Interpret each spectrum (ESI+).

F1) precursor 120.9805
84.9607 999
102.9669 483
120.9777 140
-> Likely inorganic or metal-containing ion. This scan alone may not settle the call. Confidence 0.77. It comes off at 4.1 min.

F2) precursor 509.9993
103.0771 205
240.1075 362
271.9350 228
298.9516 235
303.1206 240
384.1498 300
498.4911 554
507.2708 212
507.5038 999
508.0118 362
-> By mass alone: 103.0771 C5H11O2+. It comes off at 4.1 min.

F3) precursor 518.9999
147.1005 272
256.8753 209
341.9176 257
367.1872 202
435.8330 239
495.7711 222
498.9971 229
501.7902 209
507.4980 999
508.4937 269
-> Mass differences fit HF to 498.9971. It comes off at 4.1 min.

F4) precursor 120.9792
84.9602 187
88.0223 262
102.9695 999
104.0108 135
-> Likely inorganic or metal-containing ion. This scan alone may not settle the call. Confidence 0.77. It comes off at 4.2 min.

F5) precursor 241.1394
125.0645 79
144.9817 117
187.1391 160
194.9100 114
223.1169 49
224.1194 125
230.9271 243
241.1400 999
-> The ion is C11H22NaO4+. This ion alone may not settle the call. It comes off at 4.2 min.

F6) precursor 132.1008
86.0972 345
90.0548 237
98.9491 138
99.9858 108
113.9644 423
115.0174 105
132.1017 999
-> The ion is C6H14NO2+. This scan alone may not settle the call. It comes off at 4.2 min.

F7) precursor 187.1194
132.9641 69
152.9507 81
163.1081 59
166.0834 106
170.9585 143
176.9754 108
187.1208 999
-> The ion is C10H16N2Na+. This ion alone may not settle the call. It comes off at 4.3 min.

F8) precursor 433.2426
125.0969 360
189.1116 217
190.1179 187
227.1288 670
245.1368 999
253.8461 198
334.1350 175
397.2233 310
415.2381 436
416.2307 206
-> Best ion formula, uncertain: C21H37O9+. It comes off at 4.3 min.
Assigned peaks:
125.0969 C8H13O+
189.1116 C9H17O4+
227.1288 C12H19O4+
245.1368 C12H21O5+
397.2233 C21H33O7+

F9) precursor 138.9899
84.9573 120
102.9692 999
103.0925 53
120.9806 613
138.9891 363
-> Reads as calcium adduct ion (CaCH7O5+). This scan alone may not settle the call. Confidence 0.82. It comes off at 4.3 min.

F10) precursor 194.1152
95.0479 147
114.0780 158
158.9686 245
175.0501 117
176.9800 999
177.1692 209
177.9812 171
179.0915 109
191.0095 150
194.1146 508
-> Likely inorganic or metal-containing ion. This scan alone may not settle the call. Confidence 0.57. It comes off at 4.3 min.

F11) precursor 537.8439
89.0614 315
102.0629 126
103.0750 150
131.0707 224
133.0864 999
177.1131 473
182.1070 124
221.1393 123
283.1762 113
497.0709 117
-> By mass alone: 89.0614 C4H9O2+. It comes off at 4.3 min.

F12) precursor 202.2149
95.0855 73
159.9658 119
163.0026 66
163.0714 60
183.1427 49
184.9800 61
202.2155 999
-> Best ion formula, uncertain: C12H28NO+. This scan alone may not settle the call. It comes off at 4.4 min.

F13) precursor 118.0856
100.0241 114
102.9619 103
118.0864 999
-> Best ion formula, uncertain: C5H12NO2+. This scan alone may not settle the call. It comes off at 4.4 min.

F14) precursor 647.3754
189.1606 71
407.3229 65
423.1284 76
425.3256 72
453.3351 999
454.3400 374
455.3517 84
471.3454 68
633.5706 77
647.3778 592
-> Best ion formula, uncertain: C36H55O10+. Confidence 0.55. It comes off at 4.4 min.
Assigned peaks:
423.1284 C20H23O10+
425.3256 C25H45O5+
453.3351 C30H45O3+
455.3517 C30H47O3+
471.3454 C30H47O4+
647.3778 C36H55O10+ precursor

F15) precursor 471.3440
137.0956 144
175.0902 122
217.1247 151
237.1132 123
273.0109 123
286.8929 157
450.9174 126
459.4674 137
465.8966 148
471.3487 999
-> Best ion formula, uncertain: C30H47O4+. This scan alone may not settle the call. It comes off at 4.4 min.

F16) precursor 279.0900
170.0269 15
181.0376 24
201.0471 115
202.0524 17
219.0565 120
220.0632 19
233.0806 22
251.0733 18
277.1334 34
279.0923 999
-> Best ion formula, uncertain: C18H16OP+. This scan alone may not settle the call. It comes off at 4.5 min.

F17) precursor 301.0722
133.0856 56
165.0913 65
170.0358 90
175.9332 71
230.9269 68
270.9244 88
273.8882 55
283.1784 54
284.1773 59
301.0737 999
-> Best ion formula, uncertain: C18H15NaOP+. This ion alone may not settle the call. It comes off at 4.5 min.

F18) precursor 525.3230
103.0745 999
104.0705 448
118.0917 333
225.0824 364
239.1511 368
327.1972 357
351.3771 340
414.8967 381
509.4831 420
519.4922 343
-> By mass alone: 104.0705 C4H10NO2+. It comes off at 4.5 min.

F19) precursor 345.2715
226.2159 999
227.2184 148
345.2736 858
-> [M+H]+ of C18H36N2O4; probably CCCCCCCCCCCC(=O)NCCN(CCO)CC(=O)O or a near isomer. Class: Carboxylic acids and derivatives. Confidence 0.70. It comes off at 4.5 min.
Assigned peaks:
226.2159 C14H28NO+
345.2736 C18H37N2O4+ precursor
Ranked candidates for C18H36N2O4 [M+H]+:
CCCCCCCCCCCC(=O)NCCN(CCO)CC(=O)O 0.70
something else 0.30

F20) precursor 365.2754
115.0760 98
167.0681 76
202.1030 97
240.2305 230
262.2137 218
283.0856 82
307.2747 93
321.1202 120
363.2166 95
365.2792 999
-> Tentatively Lauramidopropyl betaine, CCCCCCCCCCCC(=O)NCCC[N+](C)(C)CC(=O)[O-] or a related isomer (C19H38N2O3, [M+Na]+). Confidence 0.67. It comes off at 4.6 min.
Assigned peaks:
115.0760 C6H11O2+
167.0681 C7H12NaO3+
240.2305 C15H30NO+
365.2792 C19H38N2NaO3+ precursor
Ranked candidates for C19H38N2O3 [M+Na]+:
Lauramidopropyl betaine, CCCCCCCCCCCC(=O)NCCC[N+](C)(C)CC(=O)[O-] 0.67
something else 0.33

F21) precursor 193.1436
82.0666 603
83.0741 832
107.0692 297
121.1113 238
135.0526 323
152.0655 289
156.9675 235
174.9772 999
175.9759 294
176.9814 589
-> By mass alone: 107.0692 C4H11O3+, 82.0666 C5H8N+. It comes off at 4.7 min.

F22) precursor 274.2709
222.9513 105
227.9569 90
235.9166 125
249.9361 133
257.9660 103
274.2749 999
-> Best ion formula, uncertain: C16H36NO2+. This scan alone may not settle the call. It comes off at 4.7 min.

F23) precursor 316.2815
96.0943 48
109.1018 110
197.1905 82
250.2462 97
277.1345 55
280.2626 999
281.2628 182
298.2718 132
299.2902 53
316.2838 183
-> Best ion formula, uncertain: C18H38NO3+. Confidence 0.79. It comes off at 4.8 min.
Assigned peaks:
109.1018 C8H13+
197.1905 C13H25O+
280.2626 C18H34NO+
298.2718 C18H36NO2+
316.2838 C18H38NO3+ precursor

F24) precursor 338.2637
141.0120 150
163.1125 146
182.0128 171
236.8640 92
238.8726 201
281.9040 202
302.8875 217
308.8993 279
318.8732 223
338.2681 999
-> Best ion formula, uncertain: C18H37NNaO3+. This ion alone may not settle the call. It comes off at 4.8 min.

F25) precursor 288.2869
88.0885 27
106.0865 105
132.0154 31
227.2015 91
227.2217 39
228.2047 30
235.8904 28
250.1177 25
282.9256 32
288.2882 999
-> Best ion formula, uncertain: C17H38NO2+. This scan alone may not settle the call. It comes off at 4.9 min.

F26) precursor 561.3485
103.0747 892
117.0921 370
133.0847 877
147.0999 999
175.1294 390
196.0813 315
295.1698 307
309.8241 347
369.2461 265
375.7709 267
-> The ion is C25H53O13+. This scan alone may not settle the call. Much of the strong signal is not assigned to this ion. It comes off at 4.9 min.

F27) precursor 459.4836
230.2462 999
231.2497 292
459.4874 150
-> Best ion formula, uncertain: C28H63N2O2+. This scan alone may not settle the call. Confidence 0.74. It comes off at 4.9 min.
Assigned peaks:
230.2462 C14H32NO+
459.4874 C28H63N2O2+ precursor

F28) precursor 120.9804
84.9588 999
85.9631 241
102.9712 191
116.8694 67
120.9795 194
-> Likely inorganic or metal-containing ion. This scan alone may not settle the call. Confidence 0.77. It comes off at 5.0 min.

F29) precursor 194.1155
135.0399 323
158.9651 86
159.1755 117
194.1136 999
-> Likely inorganic or metal-containing ion. This scan alone may not settle the call. Confidence 0.77. It comes off at 5.0 min.

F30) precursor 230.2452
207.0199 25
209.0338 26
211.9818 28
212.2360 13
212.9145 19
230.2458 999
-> Best ion formula, uncertain: C14H32NO+. This scan alone may not settle the call. It comes off at 5.1 min.

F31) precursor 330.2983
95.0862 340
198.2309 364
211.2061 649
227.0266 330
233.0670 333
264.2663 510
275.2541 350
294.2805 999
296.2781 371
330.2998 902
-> Best ion formula, uncertain: C19H40NO3+. This scan alone may not settle the call. Much of the strong signal is not assigned to this ion. It comes off at 5.1 min.

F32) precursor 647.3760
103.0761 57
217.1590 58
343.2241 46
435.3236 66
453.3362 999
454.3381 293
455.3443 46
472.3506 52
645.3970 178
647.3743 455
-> Likely formula C36H54O10 ([M+H]+, ion C36H55O10+). Confidence 0.71. It comes off at 5.1 min.
Assigned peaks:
103.0761 C5H11O2+
217.1590 C15H21O+
343.2241 C22H31O3+
435.3236 C30H43O2+
453.3362 C30H45O3+
647.3743 C36H55O10+ precursor
Ranked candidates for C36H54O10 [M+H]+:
CC1(C(=O)O)CCC2(C)CCC3(C)C(=CC(=O)C4C5(C)CCC(OC6OC(C(=O)O)C(O)C(O)C6O)C(C)(C)C5CCC43C)C2C1 0.15
something else 0.85

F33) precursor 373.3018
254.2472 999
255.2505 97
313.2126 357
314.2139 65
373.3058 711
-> Tentatively CCCCCCCCCCCCCC(=O)NCCN(CCO)CC(=O)O or a related isomer (C20H40N2O4, [M+H]+). Class: Carboxylic acids and derivatives. This scan alone may not settle the call. Confidence 0.55. It comes off at 5.1 min.
Assigned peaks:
254.2472 C16H32NO+
373.3058 C20H41N2O4+ precursor
Ranked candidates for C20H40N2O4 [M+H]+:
CCCCCCCCCCCCCC(=O)NCCN(CCO)CC(=O)O 0.55
something else 0.45

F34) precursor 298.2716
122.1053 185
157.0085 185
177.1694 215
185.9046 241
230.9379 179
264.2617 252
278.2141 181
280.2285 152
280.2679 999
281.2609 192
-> Best ion formula, uncertain: C18H36NO2+. This scan alone may not settle the call. Much of the strong signal is not assigned to this ion. It comes off at 5.1 min.

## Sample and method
Source: Homo sapiens
MS platform: maXis
Study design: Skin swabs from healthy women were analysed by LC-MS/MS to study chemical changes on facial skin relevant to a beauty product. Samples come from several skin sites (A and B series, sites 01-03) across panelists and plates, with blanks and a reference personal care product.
Clinical group: healthy
Method: C18 reverse phase, ESI positive, maXis
Material: facial skin swab
Extract: ethanol-water 1:1
Dataset: Shiseido skin samples
